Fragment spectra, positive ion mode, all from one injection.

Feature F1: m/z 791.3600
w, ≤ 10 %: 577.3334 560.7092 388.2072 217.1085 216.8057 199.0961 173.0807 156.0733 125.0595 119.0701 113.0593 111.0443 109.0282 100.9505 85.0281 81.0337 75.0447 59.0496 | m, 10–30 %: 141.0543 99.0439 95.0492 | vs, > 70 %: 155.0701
Fragments with one fitting formula: 155.0701 C8H11O3+, 125.0595 C7H9O2+, 119.0701 C5H11O3+, 111.0443 C6H7O2+, 99.0439 C5H7O2+, 95.0492 C6H7O+, 85.0281 C4H5O2+, 81.0337 C5H5O+, 59.0496 C3H7O+. No formula scored well. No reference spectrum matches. Retention 5.6 min.

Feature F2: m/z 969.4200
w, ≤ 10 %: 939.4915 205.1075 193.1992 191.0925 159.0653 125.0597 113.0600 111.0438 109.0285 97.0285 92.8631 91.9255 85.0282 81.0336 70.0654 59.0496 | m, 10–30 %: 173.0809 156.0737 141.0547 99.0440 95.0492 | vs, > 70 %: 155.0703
Fragments with one fitting formula: 155.0703 C8H11O3+, 141.0547 C7H9O3+, 125.0597 C7H9O2+, 109.0285 C6H5O2+, 99.0440 C5H7O2+, 95.0492 C6H7O+, 81.0336 C5H5O+. No formula scored well. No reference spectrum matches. Retention 5.3 min.

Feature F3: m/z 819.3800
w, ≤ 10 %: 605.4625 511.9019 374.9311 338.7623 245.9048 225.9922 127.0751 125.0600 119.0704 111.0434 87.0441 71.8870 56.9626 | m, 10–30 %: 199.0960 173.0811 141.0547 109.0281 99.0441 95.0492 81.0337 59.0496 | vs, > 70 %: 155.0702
Fragments with one fitting formula: 155.0702 C8H11O3+, 141.0547 C7H9O3+, 125.0600 C7H9O2+, 119.0704 C5H11O3+, 99.0441 C5H7O2+, 95.0492 C6H7O+, 87.0441 C4H7O2+, 81.0337 C5H5O+, 59.0496 C3H7O+. No formula scored well. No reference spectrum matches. Retention 5.3 min.

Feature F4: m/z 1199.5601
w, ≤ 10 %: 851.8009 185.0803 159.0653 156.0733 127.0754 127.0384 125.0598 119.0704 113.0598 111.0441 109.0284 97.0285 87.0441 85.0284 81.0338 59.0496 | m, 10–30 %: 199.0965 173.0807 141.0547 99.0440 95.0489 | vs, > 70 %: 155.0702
Fragments with one fitting formula: 155.0702 C8H11O3+, 141.0547 C7H9O3+, 127.0754 C7H11O2+, 125.0598 C7H9O2+, 111.0441 C6H7O2+, 99.0440 C5H7O2+, 81.0338 C5H5O+. No formula scored well. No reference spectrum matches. Retention 5.4 min.

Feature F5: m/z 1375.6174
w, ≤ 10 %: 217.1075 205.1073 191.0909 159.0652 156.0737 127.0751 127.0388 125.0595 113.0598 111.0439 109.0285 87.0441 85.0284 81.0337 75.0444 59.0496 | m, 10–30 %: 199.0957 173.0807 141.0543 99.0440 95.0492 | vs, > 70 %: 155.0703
Fragments with one fitting formula: 155.0703 C8H11O3+, 113.0598 C6H9O2+, 111.0439 C6H7O2+, 109.0285 C6H5O2+, 99.0440 C5H7O2+, 95.0492 C6H7O+, 85.0284 C4H5O2+, 81.0337 C5H5O+, 59.0496 C3H7O+. No formula scored well. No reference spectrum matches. Retention 5.3 min.

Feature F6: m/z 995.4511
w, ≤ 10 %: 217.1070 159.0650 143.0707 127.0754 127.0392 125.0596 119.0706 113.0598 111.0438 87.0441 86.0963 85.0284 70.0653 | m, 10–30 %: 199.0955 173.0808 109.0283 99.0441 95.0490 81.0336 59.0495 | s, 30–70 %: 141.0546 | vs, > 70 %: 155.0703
Fragments with one fitting formula: 155.0703 C8H11O3+, 141.0546 C7H9O3+, 125.0596 C7H9O2+, 109.0283 C6H5O2+, 99.0441 C5H7O2+, 95.0490 C6H7O+, 87.0441 C4H7O2+, 81.0336 C5H5O+, 59.0495 C3H7O+. No formula scored well. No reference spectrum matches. Retention 5.2 min.

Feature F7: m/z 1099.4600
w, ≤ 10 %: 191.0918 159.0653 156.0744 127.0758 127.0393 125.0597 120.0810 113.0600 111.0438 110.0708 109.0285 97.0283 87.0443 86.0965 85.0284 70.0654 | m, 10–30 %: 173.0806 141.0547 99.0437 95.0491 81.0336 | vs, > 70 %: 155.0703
Fragments with one fitting formula: 159.0653 C7H11O4+, 155.0703 C8H11O3+, 141.0547 C7H9O3+, 113.0600 C6H9O2+, 95.0491 C6H7O+, 86.0965 C5H12N+, 85.0284 C4H5O2+, 81.0336 C5H5O+. No formula scored well. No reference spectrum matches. Retention 5.3 min.

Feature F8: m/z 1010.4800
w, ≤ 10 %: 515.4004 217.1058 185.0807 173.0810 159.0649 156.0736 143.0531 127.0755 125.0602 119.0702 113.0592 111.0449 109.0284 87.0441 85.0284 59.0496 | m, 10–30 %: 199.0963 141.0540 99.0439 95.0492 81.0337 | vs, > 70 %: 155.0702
Fragments with one fitting formula: 155.0702 C8H11O3+, 125.0602 C7H9O2+, 119.0702 C5H11O3+, 109.0284 C6H5O2+, 95.0492 C6H7O+, 81.0337 C5H5O+, 59.0496 C3H7O+. No formula scored well. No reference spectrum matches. Retention 5.4 min.

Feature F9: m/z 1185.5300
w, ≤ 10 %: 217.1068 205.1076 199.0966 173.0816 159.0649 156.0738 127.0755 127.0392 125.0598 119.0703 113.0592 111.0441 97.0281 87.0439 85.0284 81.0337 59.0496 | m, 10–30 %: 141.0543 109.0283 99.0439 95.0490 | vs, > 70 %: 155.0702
Fragments with one fitting formula: 155.0702 C8H11O3+, 125.0598 C7H9O2+, 119.0703 C5H11O3+, 111.0441 C6H7O2+, 109.0283 C6H5O2+, 99.0439 C5H7O2+, 95.0490 C6H7O+, 85.0284 C4H5O2+, 81.0337 C5H5O+, 59.0496 C3H7O+. No formula scored well. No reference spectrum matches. Retention 5.2 min.

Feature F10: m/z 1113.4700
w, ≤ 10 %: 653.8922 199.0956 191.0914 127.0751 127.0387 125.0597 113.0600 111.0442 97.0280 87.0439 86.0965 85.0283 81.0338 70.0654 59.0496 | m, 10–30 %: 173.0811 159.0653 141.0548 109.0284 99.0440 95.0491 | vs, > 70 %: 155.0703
Fragments with one fitting formula: 155.0703 C8H11O3+, 141.0548 C7H9O3+, 125.0597 C7H9O2+, 111.0442 C6H7O2+, 109.0284 C6H5O2+, 99.0440 C5H7O2+, 95.0491 C6H7O+, 85.0283 C4H5O2+, 81.0338 C5H5O+. No formula scored well. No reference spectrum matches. Retention 5.6 min.

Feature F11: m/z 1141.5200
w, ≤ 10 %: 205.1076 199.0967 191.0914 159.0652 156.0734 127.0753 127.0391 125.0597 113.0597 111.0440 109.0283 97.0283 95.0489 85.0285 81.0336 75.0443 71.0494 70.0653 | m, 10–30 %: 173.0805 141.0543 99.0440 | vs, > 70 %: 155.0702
Fragments with one fitting formula: 155.0702 C8H11O3+, 127.0753 C7H11O2+, 125.0597 C7H9O2+, 111.0440 C6H7O2+, 109.0283 C6H5O2+, 99.0440 C5H7O2+, 81.0336 C5H5O+. No formula scored well. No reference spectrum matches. Retention 5.4 min.

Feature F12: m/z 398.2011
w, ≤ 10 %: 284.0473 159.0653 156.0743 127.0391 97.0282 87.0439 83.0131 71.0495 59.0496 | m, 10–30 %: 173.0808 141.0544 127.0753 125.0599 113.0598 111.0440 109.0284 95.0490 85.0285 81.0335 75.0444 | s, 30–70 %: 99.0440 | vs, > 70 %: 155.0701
Likely formula C16H28O10 ([M+NH4]+, ion C16H32NO10+). Confidence 0.82. Retention 5.3 min.
Peaks: m/z 59.0496 C3H7O+; m/z 71.0495 C4H7O+; m/z 75.0444 C3H7O2+; m/z 81.0335 C5H5O+; m/z 85.0285 C4H5O2+; m/z 87.0439 C4H7O2+; m/z 95.0490 C6H7O+; m/z 97.0282 C5H5O2+; m/z 99.0440 C5H7O2+; m/z 109.0284 C6H5O2+; m/z 111.0440 C6H7O2+; m/z 113.0598 C6H9O2+; m/z 125.0599 C7H9O2+; m/z 127.0391 C6H7O3+; m/z 127.0753 C7H11O2+; m/z 141.0544 C7H9O3+; m/z 155.0701 C8H11O3+; m/z 159.0653 C7H11O4+; m/z 173.0808 C8H13O4+

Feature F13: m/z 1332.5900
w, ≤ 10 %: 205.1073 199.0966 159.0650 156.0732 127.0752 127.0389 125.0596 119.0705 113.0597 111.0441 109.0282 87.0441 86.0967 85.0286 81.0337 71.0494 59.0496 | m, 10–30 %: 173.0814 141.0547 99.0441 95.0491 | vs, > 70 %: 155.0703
Fragments with one fitting formula: 155.0703 C8H11O3+, 141.0547 C7H9O3+, 127.0752 C7H11O2+, 125.0596 C7H9O2+, 111.0441 C6H7O2+, 99.0441 C5H7O2+, 95.0491 C6H7O+, 81.0337 C5H5O+, 59.0496 C3H7O+. No formula scored well. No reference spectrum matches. Retention 5.2 min.

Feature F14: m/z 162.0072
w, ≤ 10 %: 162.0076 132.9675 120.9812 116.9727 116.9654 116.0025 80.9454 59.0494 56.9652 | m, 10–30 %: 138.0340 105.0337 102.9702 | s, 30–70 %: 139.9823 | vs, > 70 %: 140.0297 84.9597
Likely inorganic or metal-containing ion. Confidence 0.80. Retention 5.4 min.

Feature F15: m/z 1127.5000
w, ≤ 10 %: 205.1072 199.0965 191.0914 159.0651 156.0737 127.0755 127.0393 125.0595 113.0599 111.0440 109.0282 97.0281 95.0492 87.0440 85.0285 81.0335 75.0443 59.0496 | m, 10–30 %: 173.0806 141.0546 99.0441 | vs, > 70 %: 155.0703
Fragments with one fitting formula: 155.0703 C8H11O3+, 141.0546 C7H9O3+, 127.0755 C7H11O2+, 125.0595 C7H9O2+, 111.0440 C6H7O2+, 109.0282 C6H5O2+, 99.0441 C5H7O2+, 95.0492 C6H7O+, 81.0335 C5H5O+. No formula scored well. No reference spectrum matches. Retention 5.3 min.

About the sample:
Sample origin: Homo sapiens
MS platform: Q Exactive
Preparation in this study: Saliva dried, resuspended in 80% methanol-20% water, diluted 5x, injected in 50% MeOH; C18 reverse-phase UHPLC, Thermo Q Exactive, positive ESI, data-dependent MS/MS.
Material: saliva
Extract: 80% methanol
Time: 16:00 h
Data set: SEED - Saliva Dataset
